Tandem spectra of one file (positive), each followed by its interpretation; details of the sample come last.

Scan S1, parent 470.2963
(99.0442, 999) (C5H7O2+); (89.0598, 376) (C4H9O2+); (133.0860, 280) (C6H13O3+); (99.0806, 156) (C6H11O+); (453.3430, 120); (117.0547, 95) (C5H9O3+); (81.0700, 92) (C6H9+); (435.1628, 87); (453.2704, 84) (C21H41O10+ (NH3 lost)); (143.1067, 78) (C8H15O2+); (87.0442, 74) (C4H7O2+); (417.1909, 62); (335.1693, 55); (177.1114, 51) (C8H17O4+); (361.1632, 49); (329.1743, 48); (389.1980, 47); (161.0964, 46) (C11H13O+); (259.1543, 43); (357.1682, 42); (303.1818, 42); (453.1705, 42)
Which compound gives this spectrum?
Likely formula C21H40O10 ([M+NH4]+, ion C21H44NO10+). Retention time: 6.5 min.

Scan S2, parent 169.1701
(169.1701, 999) (C10H21N2+ precursor); (86.0966, 823) (C5H12N+ (C5H9N lost)); (111.0805, 117); (125.1074, 85) (C7H13N2+ (C3H8 lost)); (113.1074, 82) (C6H13N2+ (C4H8 lost)); (93.0700, 46); (146.0299, 43); (81.0701, 39) (C6H9+ (C4H12N2 lost)); (124.1123, 38) (C8H14N+ (C2H7N lost)); (95.0493, 31); (109.0649, 29); (140.1308, 22); (133.1014, 22); (109.1012, 21); (123.1169, 19); (118.0351, 19); (128.0194, 17); (95.0857, 17); (99.0441, 17); (123.0802, 16); (107.0855, 15); (100.1120, 15)
Best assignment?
Likely formula C10H20N2 ([M+H]+, ion C10H21N2+). Retention time: 6.5 min.

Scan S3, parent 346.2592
(251.1643, 999) (C15H23O3+ (C3H13NO2 lost)); (169.1223, 403) (C10H17O2+); (233.1536, 132) (C15H21O2+); (133.1013, 93) (C10H13+); (151.1123, 83) (C10H15O+); (111.0805, 78) (C7H11O+); (279.1228, 70); (123.0806, 66) (C8H11O+); (93.0701, 56) (C7H9+); (265.1432, 55); (197.1323, 54); (99.0443, 51) (C5H7O2+); (81.0702, 49) (C6H9+); (328.1898, 48); (233.1172, 46); (311.1526, 45); (95.0492, 45) (C6H7O+); (109.0652, 44) (C7H9O+); (107.0857, 43) (C8H11+); (197.1167, 42); (328.1557, 41); (105.0702, 38)
What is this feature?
Likely formula C18H32O5 ([M+NH4]+, ion C18H36NO5+). Retention time: 6.5 min.

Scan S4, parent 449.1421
(449.1412, 999) (C20H26NaO10+ precursor); (277.0687, 809) (C12H14NaO6+); (129.0524, 324) (C4H10NaO3+); (173.0812, 194) (C8H13O4+); (301.1256, 104) (C12H22NaO7+); (155.0706, 79) (C8H11O3+); (283.1158, 51) (C12H20NaO6+); (89.0601, 46) (C4H9O2+); (111.0444, 40) (C6H7O2+); (133.0862, 36) (C6H13O3+); (87.0441, 28); (193.0497, 27); (83.0493, 24); (101.0595, 19); (257.0999, 13); (99.0441, 13); (442.0585, 12); (243.0863, 11); (81.0702, 10); (321.0938, 10); (229.1228, 9); (137.0599, 9)
Annotation?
Likely formula C20H26O10 ([M+Na]+, ion C20H26NaO10+). Retention time: 6.6 min.

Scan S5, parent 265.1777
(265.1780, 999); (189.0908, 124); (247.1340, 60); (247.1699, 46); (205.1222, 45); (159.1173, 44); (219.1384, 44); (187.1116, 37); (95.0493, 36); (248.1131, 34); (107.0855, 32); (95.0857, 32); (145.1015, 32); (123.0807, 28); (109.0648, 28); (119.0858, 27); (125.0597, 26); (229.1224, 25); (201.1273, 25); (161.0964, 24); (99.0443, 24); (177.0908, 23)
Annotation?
By mass alone: 99.0443 C5H7O2+, 95.0857 C7H11+. Retention time: 6.6 min.

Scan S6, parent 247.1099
(95.0492, 999) (C6H7O+); (135.0804, 491) (C9H11O+); (153.0911, 465) (C9H13O2+ (C4H2N2O lost)); (229.1593, 435); (93.0700, 401) (C7H9+); (133.1015, 387) (C10H13+); (189.1277, 330); (99.0442, 267) (C5H7O2+); (107.0855, 239) (C8H11+); (147.0806, 238) (C10H11O+); (187.1119, 184); (113.0597, 164) (C6H9O2+); (247.1071, 156) (C13H15N2O3+ precursor); (124.0874, 144); (229.1227, 129); (229.0851, 124); (109.0648, 120) (C7H9O+); (159.1172, 119) (C12H15+ (CN2O3 lost)); (175.1123, 115) (C12H15O+ (CN2O2 lost)); (193.1222, 111); (165.0915, 110) (C10H13O2+ (C3H2N2O lost)); (229.0993, 103)
Which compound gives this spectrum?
Likely formula C13H14N2O3 ([M+H]+, ion C13H15N2O3+). Retention time: 6.6 min.

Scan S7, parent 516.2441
(173.0810, 999) (C8H13O4+); (149.0235, 748) (C8H5O3+); (217.1073, 429) (C10H17O5+); (89.0599, 352) (C4H9O2+); (155.0705, 187) (C8H11O3+); (99.0441, 170) (C5H7O2+); (453.1760, 145) (C22H29O10+ (C2H9NO lost)); (237.0754, 139) (C12H13O5+); (133.0857, 87) (C6H13O3+); (111.0441, 80) (C6H7O2+); (87.0443, 64) (C4H7O2+); (261.1334, 62) (C12H21O6+); (365.1236, 55); (516.2454, 47) (C24H38NO11+ precursor); (129.0549, 44) (C6H9O3+); (101.0597, 36); (85.0651, 32); (99.0807, 32); (498.2639, 27); (193.0501, 26); (383.1341, 22); (199.0973, 19)
What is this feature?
Likely formula C24H34O11 ([M+NH4]+, ion C24H38NO11+). Retention time: 6.6 min.

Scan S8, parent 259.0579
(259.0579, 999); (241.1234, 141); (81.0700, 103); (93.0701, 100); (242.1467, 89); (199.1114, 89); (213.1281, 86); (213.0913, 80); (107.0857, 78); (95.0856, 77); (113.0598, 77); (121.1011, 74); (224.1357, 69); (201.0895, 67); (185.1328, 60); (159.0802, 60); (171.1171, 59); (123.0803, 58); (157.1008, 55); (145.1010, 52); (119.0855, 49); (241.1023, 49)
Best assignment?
Tentative composition C12H12NaO5+. Retention time: 6.7 min.

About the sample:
Source given for the study: environmental samples
Instrument: Q Exactive
Sample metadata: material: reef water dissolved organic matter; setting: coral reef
Title: Moorea2021 Diel PearlJam Recharge
Keywords: Coral reefs, DOM
Accession: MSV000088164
